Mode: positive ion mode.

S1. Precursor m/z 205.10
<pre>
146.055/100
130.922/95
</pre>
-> Reads as inorganic or metal-containing ion. This scan alone may not settle the call. Retention time: 8.4 min.

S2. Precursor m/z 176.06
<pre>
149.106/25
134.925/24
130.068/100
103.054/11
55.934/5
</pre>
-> Reads as inorganic or metal-containing ion. This scan alone may not settle the call. Retention time: 8.6 min.

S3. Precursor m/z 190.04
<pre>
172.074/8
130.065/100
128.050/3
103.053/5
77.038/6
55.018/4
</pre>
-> Reads as inorganic or metal-containing ion. This scan alone may not settle the call. Retention time: 8.7 min.

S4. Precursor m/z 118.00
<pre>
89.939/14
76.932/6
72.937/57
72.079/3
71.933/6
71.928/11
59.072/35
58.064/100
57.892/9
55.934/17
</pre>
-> Reads as inorganic or metal-containing ion. Retention time: 8.5 min.

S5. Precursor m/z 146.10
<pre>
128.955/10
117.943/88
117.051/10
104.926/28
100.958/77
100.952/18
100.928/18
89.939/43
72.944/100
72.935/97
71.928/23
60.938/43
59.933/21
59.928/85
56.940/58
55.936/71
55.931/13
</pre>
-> Reads as inorganic or metal-containing ion. This scan alone may not settle the call. Retention time: 8.6 min.

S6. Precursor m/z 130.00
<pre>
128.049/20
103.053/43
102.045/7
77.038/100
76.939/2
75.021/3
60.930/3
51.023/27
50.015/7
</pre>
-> Reads as inorganic or metal-containing ion. This scan alone may not settle the call. Retention time: 8.7 min.

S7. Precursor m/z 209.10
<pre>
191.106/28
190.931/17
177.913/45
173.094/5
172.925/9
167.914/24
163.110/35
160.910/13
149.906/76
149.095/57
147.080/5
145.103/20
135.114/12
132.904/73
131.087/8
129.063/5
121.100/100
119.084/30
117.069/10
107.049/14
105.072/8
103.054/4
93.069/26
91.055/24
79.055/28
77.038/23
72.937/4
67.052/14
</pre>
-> Reads as inorganic or metal-containing ion. This scan alone may not settle the call. Retention time: 8.5 min.

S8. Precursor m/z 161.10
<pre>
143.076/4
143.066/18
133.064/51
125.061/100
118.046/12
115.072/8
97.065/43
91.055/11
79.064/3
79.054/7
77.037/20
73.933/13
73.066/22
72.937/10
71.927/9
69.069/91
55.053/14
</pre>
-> Reads as inorganic or metal-containing ion. This scan alone may not settle the call. Retention time: 8.7 min.

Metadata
Organism or sample type: Mus musculus
Instrument: ABI Sciex 5600 TripleTOF
Study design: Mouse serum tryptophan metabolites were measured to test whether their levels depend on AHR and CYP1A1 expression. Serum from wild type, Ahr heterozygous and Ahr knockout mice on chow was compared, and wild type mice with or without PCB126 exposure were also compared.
Sample metadata: material: serum; treatment: none (chow diet); genotype: Ahr heterozygous (Ahr+/-); chromatography: Reversed phase; ACQUITY UPLC BEH C18 (100 x 2.1mm,1.7um)
Study: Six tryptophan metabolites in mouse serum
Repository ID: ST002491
